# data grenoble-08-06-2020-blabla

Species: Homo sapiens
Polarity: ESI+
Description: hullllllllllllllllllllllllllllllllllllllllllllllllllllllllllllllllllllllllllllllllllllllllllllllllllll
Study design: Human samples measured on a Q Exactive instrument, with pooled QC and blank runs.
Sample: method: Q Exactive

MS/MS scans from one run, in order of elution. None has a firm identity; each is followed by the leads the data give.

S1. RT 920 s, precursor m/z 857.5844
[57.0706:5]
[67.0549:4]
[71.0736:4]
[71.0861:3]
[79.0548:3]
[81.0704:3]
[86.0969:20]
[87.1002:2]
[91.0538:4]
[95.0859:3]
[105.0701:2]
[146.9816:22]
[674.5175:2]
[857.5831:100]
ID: Likely the lipid PC 40:6 (C48H84NO8P, [M+Na]+). The selected precursor is its M+1 isotope peak.

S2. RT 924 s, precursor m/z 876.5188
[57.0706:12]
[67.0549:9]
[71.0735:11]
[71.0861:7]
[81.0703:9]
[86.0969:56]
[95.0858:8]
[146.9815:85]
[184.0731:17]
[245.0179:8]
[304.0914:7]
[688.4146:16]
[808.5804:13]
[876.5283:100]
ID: By mass alone: 95.0858 C7H11+, 86.0969 C5H12N+, 81.0703 C6H9+, 71.0861 C5H11+.

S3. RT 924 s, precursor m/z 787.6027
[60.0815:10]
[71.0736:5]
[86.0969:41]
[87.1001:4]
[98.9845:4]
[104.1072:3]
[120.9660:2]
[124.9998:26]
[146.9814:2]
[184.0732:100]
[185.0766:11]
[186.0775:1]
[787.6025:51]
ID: Composition C44H85NO8P+; not identified further. Class: Glycerophospholipids. The selected precursor is its M+1 isotope peak.

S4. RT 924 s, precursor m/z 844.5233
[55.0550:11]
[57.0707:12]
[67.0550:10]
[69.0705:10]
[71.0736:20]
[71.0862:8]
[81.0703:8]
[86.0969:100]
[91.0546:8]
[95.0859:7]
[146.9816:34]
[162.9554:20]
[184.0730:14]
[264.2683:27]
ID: By mass alone: 95.0859 C7H11+, 91.0546 C7H7+, 86.0969 C5H12N+, 81.0703 C6H9+.

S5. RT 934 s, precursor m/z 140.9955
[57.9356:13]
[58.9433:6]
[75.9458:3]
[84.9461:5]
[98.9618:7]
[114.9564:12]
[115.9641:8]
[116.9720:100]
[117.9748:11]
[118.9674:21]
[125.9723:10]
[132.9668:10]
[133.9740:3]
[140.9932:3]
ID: Reads as inorganic or metal-containing ion.
